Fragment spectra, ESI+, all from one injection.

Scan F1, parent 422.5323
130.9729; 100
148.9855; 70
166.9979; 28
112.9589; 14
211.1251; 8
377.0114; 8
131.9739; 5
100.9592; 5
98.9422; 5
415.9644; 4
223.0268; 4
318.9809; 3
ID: Likely inorganic or metal-containing ion. (p = 0.80). tR 0.0 min.

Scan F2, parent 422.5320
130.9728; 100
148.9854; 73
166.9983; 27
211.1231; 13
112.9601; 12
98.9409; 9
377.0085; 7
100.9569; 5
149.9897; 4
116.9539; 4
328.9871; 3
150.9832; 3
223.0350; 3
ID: Likely inorganic or metal-containing ion. (p = 0.80). tR 0.1 min.

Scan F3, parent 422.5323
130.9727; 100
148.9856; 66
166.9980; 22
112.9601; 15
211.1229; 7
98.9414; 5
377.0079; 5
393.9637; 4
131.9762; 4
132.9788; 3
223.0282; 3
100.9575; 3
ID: Likely inorganic or metal-containing ion. (p = 0.80). tR 0.1 min.

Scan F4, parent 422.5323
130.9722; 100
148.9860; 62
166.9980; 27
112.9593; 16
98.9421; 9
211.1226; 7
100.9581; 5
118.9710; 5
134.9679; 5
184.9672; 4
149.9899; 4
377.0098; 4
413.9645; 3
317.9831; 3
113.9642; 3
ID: Likely inorganic or metal-containing ion. (p = 0.80). tR 0.1 min.

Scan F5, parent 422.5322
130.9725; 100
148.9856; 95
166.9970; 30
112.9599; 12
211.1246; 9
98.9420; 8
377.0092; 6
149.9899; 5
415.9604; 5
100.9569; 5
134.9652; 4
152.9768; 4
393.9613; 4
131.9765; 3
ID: Likely inorganic or metal-containing ion. (p = 0.80). tR 0.2 min.

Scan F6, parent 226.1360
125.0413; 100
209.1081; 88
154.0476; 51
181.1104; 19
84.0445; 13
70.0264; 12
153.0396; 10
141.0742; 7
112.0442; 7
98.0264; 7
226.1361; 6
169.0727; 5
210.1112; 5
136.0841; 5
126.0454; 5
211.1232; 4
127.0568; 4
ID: Ion C14H16N3+, likely [M+H]+ of C14H15N3; structure open. Much of the strong signal is not assigned to this ion. tR 0.3 min.

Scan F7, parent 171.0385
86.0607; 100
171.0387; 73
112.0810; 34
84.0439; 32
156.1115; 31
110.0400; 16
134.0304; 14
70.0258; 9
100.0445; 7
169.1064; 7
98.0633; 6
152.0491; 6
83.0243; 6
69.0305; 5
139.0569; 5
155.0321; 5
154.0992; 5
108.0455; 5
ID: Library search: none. Formula: undetermined. Small ions: 84.0439 C4H6NO+, 83.0243 C3H3N2O+. Often a marker: 84.0439 (glutamate or glutamine fragment); isomers are possible. tR 0.3 min.

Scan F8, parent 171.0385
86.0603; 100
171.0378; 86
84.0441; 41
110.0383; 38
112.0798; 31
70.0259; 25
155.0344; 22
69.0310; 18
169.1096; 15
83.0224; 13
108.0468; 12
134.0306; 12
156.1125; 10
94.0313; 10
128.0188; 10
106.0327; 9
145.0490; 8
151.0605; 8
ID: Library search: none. Formula: undetermined. Small ions: 84.0441 C4H6NO+. Often a marker: 84.0441 (glutamate or glutamine fragment); isomers are possible. tR 0.3 min.

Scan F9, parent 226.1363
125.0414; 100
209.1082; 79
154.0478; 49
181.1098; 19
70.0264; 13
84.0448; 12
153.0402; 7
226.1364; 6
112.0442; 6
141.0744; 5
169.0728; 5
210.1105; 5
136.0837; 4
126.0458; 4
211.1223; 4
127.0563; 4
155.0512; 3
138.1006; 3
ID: Ion C14H16N3+, likely [M+H]+ of C14H15N3; structure open. Much of the strong signal is not assigned to this ion. tR 0.3 min.

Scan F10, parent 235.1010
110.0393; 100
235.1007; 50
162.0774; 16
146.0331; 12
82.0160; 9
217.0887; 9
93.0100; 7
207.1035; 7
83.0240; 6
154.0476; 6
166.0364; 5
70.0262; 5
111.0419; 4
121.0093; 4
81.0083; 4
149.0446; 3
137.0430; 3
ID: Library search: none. Formula: undetermined. tR 0.3 min.

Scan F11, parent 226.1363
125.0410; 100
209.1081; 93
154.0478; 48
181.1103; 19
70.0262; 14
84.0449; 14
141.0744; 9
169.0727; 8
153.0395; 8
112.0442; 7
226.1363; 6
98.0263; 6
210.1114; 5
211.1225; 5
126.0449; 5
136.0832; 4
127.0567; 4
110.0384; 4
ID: Ion C14H16N3+, likely [M+H]+ of C14H15N3; structure open. Much of the strong signal is not assigned to this ion. tR 0.3 min.

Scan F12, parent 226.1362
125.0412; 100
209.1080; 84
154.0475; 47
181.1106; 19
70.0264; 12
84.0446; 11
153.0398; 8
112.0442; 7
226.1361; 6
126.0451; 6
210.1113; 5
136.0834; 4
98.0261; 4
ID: Ion C14H16N3+, likely [M+H]+ of C14H15N3; structure open. Much of the strong signal is not assigned to this ion. tR 0.4 min.

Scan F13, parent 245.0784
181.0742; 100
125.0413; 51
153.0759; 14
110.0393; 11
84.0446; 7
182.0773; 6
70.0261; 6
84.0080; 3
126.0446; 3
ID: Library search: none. Formula: undetermined. Small ions: 153.0759 C5H13O5+, 84.0446 C4H6NO+. tR 0.4 min.

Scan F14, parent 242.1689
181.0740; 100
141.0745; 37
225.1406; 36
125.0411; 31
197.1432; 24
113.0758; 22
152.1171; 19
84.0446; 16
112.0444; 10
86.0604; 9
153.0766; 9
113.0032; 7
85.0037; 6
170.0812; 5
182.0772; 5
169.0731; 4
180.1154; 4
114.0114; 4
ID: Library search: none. Formula: undetermined. tR 0.6 min.

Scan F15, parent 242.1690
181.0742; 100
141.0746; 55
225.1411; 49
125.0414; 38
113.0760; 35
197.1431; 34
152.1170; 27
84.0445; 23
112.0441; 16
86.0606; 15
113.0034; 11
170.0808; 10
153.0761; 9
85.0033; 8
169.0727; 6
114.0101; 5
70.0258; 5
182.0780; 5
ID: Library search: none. Formula: undetermined. Neutral losses: NH3 to 225.1411. tR 0.6 min.

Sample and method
Organism listed for the study: Skin microbe isolates
Instrument: impact HD
Study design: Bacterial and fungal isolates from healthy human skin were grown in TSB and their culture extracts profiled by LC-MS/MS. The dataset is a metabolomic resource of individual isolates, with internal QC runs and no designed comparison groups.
Medium: TSB
Extract: SPE HLB, 100% MeOH elution
Material: culture extract of skin isolate
Setting: human skin isolate
Project: Human Skin Microbiome Isolates
Tags: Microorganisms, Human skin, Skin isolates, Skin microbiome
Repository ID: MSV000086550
